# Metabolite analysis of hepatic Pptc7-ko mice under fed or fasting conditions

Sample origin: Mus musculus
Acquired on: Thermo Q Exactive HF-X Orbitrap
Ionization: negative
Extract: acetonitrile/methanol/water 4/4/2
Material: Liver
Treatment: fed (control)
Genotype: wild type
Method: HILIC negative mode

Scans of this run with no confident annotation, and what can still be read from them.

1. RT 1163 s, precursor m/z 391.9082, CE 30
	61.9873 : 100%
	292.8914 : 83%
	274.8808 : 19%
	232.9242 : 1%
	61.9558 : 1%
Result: Reads as inorganic or metal-containing ion. (p = 0.80)

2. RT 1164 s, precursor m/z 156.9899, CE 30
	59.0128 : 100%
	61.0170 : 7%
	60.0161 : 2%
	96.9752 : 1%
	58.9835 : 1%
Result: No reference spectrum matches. Formula: undetermined. Precursor loses H3PO4 to 59.0128. The spectrum may be mixed.

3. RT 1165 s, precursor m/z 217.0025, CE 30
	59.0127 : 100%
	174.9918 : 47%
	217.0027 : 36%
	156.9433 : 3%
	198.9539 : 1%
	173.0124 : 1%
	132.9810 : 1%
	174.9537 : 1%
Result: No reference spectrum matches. Ranked ion formulas (unconfirmed): C4H11O6P2-, score 0.34. Precursor loses C2H2O to 174.9918.

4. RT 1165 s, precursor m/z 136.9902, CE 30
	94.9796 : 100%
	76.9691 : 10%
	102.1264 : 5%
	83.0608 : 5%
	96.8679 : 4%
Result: Best ion formula, uncertain: C3H5O4S-. (p = 0.52)

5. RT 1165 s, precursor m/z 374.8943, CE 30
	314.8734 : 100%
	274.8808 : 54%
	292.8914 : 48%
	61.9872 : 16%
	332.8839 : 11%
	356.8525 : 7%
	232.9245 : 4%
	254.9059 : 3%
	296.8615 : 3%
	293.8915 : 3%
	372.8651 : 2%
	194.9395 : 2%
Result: Reads as inorganic or metal-containing ion. (p = 0.80)

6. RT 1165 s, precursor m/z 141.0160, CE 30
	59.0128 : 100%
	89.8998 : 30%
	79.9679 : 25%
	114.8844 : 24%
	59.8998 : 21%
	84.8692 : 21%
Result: Reads as inorganic or metal-containing ion. (p = 0.65)

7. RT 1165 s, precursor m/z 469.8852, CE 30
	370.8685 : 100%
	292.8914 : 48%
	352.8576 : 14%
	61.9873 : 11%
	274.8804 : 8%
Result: Reads as inorganic or metal-containing ion. (p = 0.80)

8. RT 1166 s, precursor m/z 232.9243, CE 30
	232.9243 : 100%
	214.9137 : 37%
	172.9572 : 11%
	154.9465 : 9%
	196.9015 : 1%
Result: Reads as inorganic or metal-containing ion. (p = 0.80)
